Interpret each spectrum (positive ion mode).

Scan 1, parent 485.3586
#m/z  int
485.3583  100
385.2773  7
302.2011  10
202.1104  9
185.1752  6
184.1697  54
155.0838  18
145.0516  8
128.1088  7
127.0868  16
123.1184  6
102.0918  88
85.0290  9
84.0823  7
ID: C26H49N2O6+; most likely C26H48N2O6 as [M+H]+. No structure assigned. Confidence 0.88. Retention time: 1.1 min.
Possible structures for C26H48N2O6 [M+H]+ (probability): CC1(C)CC(OC(=O)CCC(=O)OC2CC(C)(C)N(CCO)C(C)(C)C2)CC(C)(C)N1CCO, p=0.35; CCON1C(C)(C)CC(OC(=O)CCC(=O)OC2CC(C)(C)N(OCC)C(C)(C)C2)CC1(C)C, p=0.04; not listed, p=0.61
Peak formulas, by exact mass: m/z 85.0290 C4H5O2+; m/z 102.0918 C5H12NO+; m/z 127.0868 C6H11N2O+; m/z 184.1697 C11H22NO+; m/z 485.3583 precursor

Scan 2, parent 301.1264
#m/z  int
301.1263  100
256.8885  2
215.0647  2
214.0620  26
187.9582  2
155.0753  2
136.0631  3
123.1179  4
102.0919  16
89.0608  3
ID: C13H18N4NaO3+; most likely C13H18N4O3 as [M+Na]+. No structure assigned. This ion alone may not settle the call. Confidence 0.79. Retention time: 1.1 min.
Peak formulas, by exact mass: m/z 102.0919 C5H12NO+ (loss of C8H6N3NaO2); m/z 123.1179 C9H15+ (loss of C4H3N4NaO3); m/z 136.0631 C7H8N2O+•; m/z 214.0620 C11H8N3O2+ (loss of C2H10NNaO); m/z 301.1263 precursor

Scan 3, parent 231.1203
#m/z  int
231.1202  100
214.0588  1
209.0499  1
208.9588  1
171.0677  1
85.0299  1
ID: Best ion formula, uncertain: C9H20NaO5+. This scan alone may not settle the call. Retention time: 1.1 min.

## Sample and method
Source: Homo sapiens
Mass spectrometer: Q Exactive
Study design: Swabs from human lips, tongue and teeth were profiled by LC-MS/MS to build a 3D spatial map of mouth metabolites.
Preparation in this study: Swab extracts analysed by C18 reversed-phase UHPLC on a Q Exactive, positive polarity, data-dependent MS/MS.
Material: mouth swab
Method: C18 RP-UHPLC, Q Exactive, positive mode
Title: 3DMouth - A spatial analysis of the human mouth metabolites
